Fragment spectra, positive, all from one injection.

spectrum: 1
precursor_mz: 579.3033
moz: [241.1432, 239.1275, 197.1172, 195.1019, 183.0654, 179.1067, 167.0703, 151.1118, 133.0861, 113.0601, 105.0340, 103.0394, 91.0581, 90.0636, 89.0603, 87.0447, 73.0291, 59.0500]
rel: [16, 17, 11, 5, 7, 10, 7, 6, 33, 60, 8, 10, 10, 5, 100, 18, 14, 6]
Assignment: Tentative composition C27H47O13+. Elutes at 8.8 min.
Peaks:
  59.0500 = C3H7O+
  73.0291 = C3H5O2+
  87.0447 = C4H7O2+
  89.0603 = C4H9O2+
  103.0394 = C4H7O3+
  105.0340 = C7H5O+
  113.0601 = C6H9O2+
  151.1118 = C10H15O+
  167.0703 = C9H11O3+
  179.1067 = C11H15O2+
  183.0654 = C9H11O4+
  195.1019 = C11H15O3+
  197.1172 = C11H17O3+
  239.1275 = C13H19O4+
  241.1432 = C13H21O4+

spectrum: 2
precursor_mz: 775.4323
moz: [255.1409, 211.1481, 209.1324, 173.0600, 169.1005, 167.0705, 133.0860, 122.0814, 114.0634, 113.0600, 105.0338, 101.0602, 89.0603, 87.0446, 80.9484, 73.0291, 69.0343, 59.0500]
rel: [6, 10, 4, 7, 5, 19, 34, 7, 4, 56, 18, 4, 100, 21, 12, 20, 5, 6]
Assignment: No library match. Formula: undetermined. Low-mass fragments fit 122.0814 C4H12NO3+, 89.0603 C4H9O2+, 87.0446 C4H7O2+, 73.0291 C3H5O2+, 59.0500 C3H7O+. Commonly read as 89.0603 (polyethylene glycol unit), though other structures fit. Elutes at 8.8 min.

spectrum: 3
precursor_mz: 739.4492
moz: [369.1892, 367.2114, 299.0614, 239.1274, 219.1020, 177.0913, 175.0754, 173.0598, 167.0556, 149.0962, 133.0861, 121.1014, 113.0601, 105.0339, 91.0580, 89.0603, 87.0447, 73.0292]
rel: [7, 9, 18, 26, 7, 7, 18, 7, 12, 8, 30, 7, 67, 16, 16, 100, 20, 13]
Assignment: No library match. Tentative formulas, best first: C36H67O15+ 0.16. Low-mass fragments fit 89.0603 C4H9O2+, 87.0447 C4H7O2+, 73.0292 C3H5O2+. Commonly read as 89.0603 (polyethylene glycol unit), though other structures fit. Elutes at 8.8 min.

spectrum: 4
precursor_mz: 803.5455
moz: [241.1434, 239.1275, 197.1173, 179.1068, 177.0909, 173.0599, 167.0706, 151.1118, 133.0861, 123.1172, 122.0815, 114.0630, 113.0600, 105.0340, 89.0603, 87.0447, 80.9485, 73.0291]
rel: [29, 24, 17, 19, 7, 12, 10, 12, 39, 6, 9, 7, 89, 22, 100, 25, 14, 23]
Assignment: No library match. Formula: undetermined. Low-mass fragments fit 122.0815 C4H12NO3+, 89.0603 C4H9O2+, 87.0447 C4H7O2+, 73.0291 C3H5O2+. Commonly read as 89.0603 (polyethylene glycol unit), though other structures fit. Elutes at 8.8 min.

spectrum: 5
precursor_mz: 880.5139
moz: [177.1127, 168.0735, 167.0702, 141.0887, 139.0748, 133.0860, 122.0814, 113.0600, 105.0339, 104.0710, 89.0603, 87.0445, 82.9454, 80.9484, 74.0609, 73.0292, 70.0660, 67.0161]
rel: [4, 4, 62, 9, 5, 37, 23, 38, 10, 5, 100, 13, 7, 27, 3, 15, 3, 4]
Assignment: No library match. Formula: undetermined. Low-mass fragments fit 122.0814 C4H12NO3+, 89.0603 C4H9O2+, 87.0445 C4H7O2+, 73.0292 C3H5O2+. Commonly read as 89.0603 (polyethylene glycol unit), though other structures fit. Elutes at 8.9 min.

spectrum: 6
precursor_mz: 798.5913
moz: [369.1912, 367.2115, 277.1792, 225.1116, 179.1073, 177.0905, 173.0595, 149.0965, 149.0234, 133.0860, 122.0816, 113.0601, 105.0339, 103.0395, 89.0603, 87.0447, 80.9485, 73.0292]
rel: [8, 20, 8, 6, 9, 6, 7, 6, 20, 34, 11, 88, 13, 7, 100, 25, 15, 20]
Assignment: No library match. Formula: undetermined. Low-mass fragments fit 122.0816 C4H12NO3+, 89.0603 C4H9O2+, 87.0447 C4H7O2+, 73.0292 C3H5O2+. Commonly read as 89.0603 (polyethylene glycol unit), though other structures fit. Elutes at 8.8 min.

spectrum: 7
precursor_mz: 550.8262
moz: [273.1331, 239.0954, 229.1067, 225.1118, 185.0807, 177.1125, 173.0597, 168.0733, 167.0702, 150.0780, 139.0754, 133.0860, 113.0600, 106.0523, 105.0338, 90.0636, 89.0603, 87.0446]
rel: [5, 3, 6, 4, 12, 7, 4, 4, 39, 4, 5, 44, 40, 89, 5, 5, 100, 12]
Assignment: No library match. Formula: undetermined. Low-mass fragments fit 89.0603 C4H9O2+, 87.0446 C4H7O2+. Commonly read as 89.0603 (polyethylene glycol unit), though other structures fit. Elutes at 8.9 min.

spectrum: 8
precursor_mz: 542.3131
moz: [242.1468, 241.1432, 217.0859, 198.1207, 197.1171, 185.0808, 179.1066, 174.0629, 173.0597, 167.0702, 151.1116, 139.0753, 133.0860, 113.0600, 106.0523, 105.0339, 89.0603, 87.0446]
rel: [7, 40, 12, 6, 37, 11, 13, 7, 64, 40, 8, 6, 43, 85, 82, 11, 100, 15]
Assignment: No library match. Formula: undetermined. Low-mass fragments fit 89.0603 C4H9O2+, 87.0446 C4H7O2+. Commonly read as 89.0603 (polyethylene glycol unit), though other structures fit. Elutes at 8.9 min.

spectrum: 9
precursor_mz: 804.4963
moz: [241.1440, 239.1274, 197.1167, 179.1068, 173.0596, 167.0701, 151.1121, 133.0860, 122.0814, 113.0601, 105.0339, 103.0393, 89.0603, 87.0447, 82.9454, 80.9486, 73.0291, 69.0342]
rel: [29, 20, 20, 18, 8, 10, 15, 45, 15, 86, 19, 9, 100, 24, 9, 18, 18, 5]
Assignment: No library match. Formula: undetermined. Low-mass fragments fit 122.0814 C4H12NO3+, 103.0393 C4H7O3+, 89.0603 C4H9O2+, 87.0447 C4H7O2+, 73.0291 C3H5O2+. Commonly read as 89.0603 (polyethylene glycol unit), though other structures fit. Elutes at 8.7 min.

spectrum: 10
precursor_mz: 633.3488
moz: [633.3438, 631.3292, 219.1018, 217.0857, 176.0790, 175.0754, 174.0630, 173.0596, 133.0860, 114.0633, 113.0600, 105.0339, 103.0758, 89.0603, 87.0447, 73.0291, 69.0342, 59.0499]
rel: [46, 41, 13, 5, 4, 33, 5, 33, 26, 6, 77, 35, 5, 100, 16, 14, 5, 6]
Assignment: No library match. Tentative formulas, best first: C31H53O13+ 0.29. Low-mass fragments fit 89.0603 C4H9O2+, 87.0447 C4H7O2+, 73.0291 C3H5O2+, 59.0499 C3H7O+. Commonly read as 89.0603 (polyethylene glycol unit), though other structures fit. Elutes at 8.8 min.

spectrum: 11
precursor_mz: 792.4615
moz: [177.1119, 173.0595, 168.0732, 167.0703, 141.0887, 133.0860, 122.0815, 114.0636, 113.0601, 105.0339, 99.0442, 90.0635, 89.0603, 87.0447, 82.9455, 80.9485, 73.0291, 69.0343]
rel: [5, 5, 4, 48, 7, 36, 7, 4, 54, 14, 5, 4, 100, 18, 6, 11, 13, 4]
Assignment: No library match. Formula: undetermined. Low-mass fragments fit 122.0815 C4H12NO3+, 89.0603 C4H9O2+, 87.0447 C4H7O2+, 73.0291 C3H5O2+. Commonly read as 89.0603 (polyethylene glycol unit), though other structures fit. Elutes at 8.7 min.

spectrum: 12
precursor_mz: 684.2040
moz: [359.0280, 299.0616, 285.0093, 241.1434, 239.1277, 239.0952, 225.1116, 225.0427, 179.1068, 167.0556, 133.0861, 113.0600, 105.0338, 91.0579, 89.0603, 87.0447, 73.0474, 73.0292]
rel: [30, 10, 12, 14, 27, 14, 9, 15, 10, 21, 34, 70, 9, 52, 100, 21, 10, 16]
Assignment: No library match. Formula: undetermined. Low-mass fragments fit 89.0603 C4H9O2+, 87.0447 C4H7O2+, 73.0292 C3H5O2+. Commonly read as 89.0603 (polyethylene glycol unit), though other structures fit. Elutes at 8.9 min.

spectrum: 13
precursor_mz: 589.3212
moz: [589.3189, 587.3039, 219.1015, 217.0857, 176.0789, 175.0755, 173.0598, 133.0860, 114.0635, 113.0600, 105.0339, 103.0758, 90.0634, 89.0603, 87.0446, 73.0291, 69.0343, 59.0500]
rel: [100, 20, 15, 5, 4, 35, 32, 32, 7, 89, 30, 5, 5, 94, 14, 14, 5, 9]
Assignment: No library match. Tentative formulas, best first: C29H49O12+ 0.30. Low-mass fragments fit 89.0603 C4H9O2+, 87.0446 C4H7O2+, 73.0291 C3H5O2+, 59.0500 C3H7O+. Commonly read as 89.0603 (polyethylene glycol unit), though other structures fit. Elutes at 8.7 min.

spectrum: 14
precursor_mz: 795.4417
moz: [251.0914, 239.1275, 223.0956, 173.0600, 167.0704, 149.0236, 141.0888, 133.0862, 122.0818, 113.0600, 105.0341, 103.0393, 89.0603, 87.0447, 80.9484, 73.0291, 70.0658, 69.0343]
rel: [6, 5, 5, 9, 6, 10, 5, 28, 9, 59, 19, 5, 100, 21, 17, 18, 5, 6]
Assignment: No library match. Formula: undetermined. Low-mass fragments fit 89.0603 C4H9O2+, 87.0447 C4H7O2+, 73.0291 C3H5O2+, 70.0658 C4H8N+. Commonly read as 89.0603 (polyethylene glycol unit), though other structures fit. Elutes at 8.8 min.

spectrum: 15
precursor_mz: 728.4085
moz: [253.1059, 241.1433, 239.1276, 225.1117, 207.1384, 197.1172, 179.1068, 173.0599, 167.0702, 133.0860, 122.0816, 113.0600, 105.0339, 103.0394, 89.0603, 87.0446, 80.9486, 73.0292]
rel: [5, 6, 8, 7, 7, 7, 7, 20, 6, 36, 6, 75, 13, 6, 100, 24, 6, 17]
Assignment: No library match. Tentative formulas, best first: C33H62NO16+ 0.08. Low-mass fragments fit 122.0816 C4H12NO3+, 89.0603 C4H9O2+, 87.0446 C4H7O2+, 73.0292 C3H5O2+. Commonly read as 89.0603 (polyethylene glycol unit), though other structures fit. Elutes at 8.8 min.

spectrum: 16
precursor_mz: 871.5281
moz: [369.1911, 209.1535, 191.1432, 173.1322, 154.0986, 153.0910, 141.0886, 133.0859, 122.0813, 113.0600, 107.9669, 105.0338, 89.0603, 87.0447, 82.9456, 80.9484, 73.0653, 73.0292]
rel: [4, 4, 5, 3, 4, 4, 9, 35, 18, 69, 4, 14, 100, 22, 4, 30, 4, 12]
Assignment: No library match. Formula: undetermined. Low-mass fragments fit 122.0813 C4H12NO3+, 89.0603 C4H9O2+, 87.0447 C4H7O2+, 73.0292 C3H5O2+. Commonly read as 89.0603 (polyethylene glycol unit), though other structures fit. Elutes at 8.8 min.

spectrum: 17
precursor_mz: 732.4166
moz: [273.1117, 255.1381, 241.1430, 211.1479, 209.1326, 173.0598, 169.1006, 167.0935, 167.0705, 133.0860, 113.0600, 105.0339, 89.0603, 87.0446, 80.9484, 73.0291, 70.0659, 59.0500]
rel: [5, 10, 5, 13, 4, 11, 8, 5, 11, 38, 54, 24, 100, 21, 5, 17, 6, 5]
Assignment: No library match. Tentative formulas, best first: C36H62NO14+ 0.14. Low-mass fragments fit 89.0603 C4H9O2+, 87.0446 C4H7O2+, 73.0291 C3H5O2+, 70.0659 C4H8N+. Commonly read as 89.0603 (polyethylene glycol unit), though other structures fit. Elutes at 8.7 min.

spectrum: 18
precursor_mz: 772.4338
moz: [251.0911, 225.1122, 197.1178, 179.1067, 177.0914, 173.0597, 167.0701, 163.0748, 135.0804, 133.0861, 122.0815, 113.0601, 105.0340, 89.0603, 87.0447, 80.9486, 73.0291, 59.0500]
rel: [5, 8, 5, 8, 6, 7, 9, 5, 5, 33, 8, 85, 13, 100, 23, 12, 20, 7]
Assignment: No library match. Formula: undetermined. Low-mass fragments fit 122.0815 C4H12NO3+, 89.0603 C4H9O2+, 87.0447 C4H7O2+, 73.0291 C3H5O2+, 59.0500 C3H7O+. Commonly read as 89.0603 (polyethylene glycol unit), though other structures fit. Elutes at 8.8 min.

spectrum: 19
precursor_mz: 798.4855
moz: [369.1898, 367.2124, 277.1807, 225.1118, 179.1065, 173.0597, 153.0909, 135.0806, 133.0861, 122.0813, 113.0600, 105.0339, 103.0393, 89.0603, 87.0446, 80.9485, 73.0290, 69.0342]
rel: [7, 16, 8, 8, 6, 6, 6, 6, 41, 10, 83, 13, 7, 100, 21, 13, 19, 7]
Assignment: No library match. Formula: undetermined. Low-mass fragments fit 122.0813 C4H12NO3+, 103.0393 C4H7O3+, 89.0603 C4H9O2+, 87.0446 C4H7O2+, 73.0290 C3H5O2+. Commonly read as 89.0603 (polyethylene glycol unit), though other structures fit. Elutes at 8.9 min.

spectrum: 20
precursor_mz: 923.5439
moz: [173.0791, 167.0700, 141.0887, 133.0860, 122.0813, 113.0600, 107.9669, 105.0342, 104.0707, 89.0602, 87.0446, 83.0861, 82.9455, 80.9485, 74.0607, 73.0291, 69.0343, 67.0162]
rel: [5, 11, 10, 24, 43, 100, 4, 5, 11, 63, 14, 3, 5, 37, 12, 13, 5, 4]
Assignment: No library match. Formula: undetermined. Low-mass fragments fit 122.0813 C4H12NO3+, 104.0707 C4H10NO2+, 89.0602 C4H9O2+, 87.0446 C4H7O2+, 74.0607 C3H8NO+, 73.0291 C3H5O2+. Commonly read as 89.0602 (polyethylene glycol unit), though other structures fit. Elutes at 8.8 min.

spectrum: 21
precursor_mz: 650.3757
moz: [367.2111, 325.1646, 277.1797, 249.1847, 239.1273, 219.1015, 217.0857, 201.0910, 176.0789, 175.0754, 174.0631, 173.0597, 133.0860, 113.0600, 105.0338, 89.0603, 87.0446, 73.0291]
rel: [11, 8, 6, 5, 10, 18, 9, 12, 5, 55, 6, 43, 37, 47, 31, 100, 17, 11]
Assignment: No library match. Tentative formulas, best first: C31H56NO13+ 0.35. Low-mass fragments fit 89.0603 C4H9O2+, 87.0446 C4H7O2+, 73.0291 C3H5O2+. Commonly read as 89.0603 (polyethylene glycol unit), though other structures fit. Elutes at 8.9 min.

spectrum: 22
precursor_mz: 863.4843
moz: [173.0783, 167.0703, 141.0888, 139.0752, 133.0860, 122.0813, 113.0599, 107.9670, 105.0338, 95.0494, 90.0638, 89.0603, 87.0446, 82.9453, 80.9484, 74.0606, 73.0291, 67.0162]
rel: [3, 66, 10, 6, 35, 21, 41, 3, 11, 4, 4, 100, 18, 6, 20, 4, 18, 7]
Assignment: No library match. Formula: undetermined. Low-mass fragments fit 122.0813 C4H12NO3+, 89.0603 C4H9O2+, 87.0446 C4H7O2+, 73.0291 C3H5O2+. Commonly read as 89.0603 (polyethylene glycol unit), though other structures fit. Elutes at 8.9 min.

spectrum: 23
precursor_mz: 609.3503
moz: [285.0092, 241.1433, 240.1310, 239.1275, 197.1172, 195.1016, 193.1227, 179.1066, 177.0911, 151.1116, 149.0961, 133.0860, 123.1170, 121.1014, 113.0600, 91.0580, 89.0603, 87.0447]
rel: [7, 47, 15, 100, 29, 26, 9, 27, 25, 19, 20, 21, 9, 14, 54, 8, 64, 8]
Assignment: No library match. Tentative formulas, best first: C29H53O13+ 0.27. Low-mass fragments fit 89.0603 C4H9O2+, 87.0447 C4H7O2+. Commonly read as 89.0603 (polyethylene glycol unit), though other structures fit. Elutes at 8.8 min.

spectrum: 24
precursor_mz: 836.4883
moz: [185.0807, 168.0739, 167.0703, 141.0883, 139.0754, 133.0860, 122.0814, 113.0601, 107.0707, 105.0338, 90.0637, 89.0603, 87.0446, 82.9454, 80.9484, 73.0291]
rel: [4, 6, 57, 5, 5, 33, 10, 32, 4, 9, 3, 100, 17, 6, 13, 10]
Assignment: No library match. Formula: undetermined. Low-mass fragments fit 122.0814 C4H12NO3+, 89.0603 C4H9O2+, 87.0446 C4H7O2+, 73.0291 C3H5O2+. Commonly read as 89.0603 (polyethylene glycol unit), though other structures fit. Elutes at 8.8 min.

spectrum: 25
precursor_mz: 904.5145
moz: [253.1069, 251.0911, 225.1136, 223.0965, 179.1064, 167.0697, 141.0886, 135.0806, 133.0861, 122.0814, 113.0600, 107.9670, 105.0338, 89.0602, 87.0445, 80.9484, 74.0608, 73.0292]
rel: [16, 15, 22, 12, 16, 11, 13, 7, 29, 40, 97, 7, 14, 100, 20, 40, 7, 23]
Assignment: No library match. Formula: undetermined. Low-mass fragments fit 122.0814 C4H12NO3+, 89.0602 C4H9O2+, 87.0445 C4H7O2+, 74.0608 C3H8NO+, 73.0292 C3H5O2+. Commonly read as 89.0602 (polyethylene glycol unit), though other structures fit. Elutes at 8.9 min.

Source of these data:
Source: Theonella swinhoei
MS platform: Q Exactive
Run details: strain: yellow chemotype
Dataset: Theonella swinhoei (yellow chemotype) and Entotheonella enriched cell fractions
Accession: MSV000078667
